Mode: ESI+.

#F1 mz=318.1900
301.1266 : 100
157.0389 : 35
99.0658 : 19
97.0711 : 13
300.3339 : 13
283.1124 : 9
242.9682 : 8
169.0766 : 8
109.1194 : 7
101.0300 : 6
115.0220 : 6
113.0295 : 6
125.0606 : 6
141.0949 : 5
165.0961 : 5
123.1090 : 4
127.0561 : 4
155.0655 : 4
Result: The ion is C15H28NO6+. A better scan would help confirm this. Some main peaks are unassigned, so the spectrum may be mixed. It comes off at 11.8 min.

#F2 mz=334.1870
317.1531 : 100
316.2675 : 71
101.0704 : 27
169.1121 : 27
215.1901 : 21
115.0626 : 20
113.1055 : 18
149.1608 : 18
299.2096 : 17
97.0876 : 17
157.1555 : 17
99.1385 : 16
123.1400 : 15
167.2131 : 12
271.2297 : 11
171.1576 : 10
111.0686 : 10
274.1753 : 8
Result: No annotation. It comes off at 11.5 min.

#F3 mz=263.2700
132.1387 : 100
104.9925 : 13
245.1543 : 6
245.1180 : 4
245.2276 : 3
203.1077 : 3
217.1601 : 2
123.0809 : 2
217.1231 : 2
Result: Best ion formula, uncertain: C14H35N2O2+. (p = 0.74). It comes off at 12.0 min.
Fragment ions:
m/z 132.1387 C7H18NO+

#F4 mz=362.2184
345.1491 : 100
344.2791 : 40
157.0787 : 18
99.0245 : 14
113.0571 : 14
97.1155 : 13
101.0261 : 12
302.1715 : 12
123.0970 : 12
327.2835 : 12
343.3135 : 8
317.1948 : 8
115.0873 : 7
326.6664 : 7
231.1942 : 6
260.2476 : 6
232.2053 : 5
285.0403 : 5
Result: The ion is C17H32NO7+. A better scan would help confirm this. It comes off at 11.6 min.

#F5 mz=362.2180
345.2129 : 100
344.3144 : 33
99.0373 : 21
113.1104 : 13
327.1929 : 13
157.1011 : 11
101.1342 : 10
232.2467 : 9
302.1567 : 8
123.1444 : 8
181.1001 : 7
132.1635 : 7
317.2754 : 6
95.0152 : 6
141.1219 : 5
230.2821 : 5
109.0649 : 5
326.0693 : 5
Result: The ion is C17H32NO7+. A better scan would help confirm this. It comes off at 12.1 min.

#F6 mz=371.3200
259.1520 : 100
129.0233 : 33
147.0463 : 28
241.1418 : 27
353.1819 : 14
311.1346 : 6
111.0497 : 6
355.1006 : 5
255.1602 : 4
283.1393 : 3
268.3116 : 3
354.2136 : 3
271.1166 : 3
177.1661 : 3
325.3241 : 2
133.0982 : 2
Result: Likely siloxane background ion. A better scan would help confirm this. (p = 0.92). It comes off at 11.9 min.

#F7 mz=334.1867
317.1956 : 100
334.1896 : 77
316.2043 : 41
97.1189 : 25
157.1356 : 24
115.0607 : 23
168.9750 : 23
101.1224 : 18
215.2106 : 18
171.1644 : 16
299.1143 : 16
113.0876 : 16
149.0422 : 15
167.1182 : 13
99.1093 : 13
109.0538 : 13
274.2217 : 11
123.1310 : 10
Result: The ion is C15H28NO7+. A better scan would help confirm this. Some main peaks are unassigned, so the spectrum may be mixed. It comes off at 12.0 min.

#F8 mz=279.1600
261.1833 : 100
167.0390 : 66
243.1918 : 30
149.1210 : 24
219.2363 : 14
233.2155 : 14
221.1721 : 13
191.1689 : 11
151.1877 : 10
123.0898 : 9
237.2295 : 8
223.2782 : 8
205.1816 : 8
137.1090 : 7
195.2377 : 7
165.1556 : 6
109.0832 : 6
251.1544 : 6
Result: The ion is C16H23O4+. A better scan would help confirm this. Some main peaks are unassigned, so the spectrum may be mixed. It comes off at 11.6 min.

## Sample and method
Source: Homo sapiens
Instrument: LTQ Velos ETD
Sample: method: LC-MS/MS lipidomics positive mode; clinical group: reference population, no known metabolic disease; material: blood plasma
Data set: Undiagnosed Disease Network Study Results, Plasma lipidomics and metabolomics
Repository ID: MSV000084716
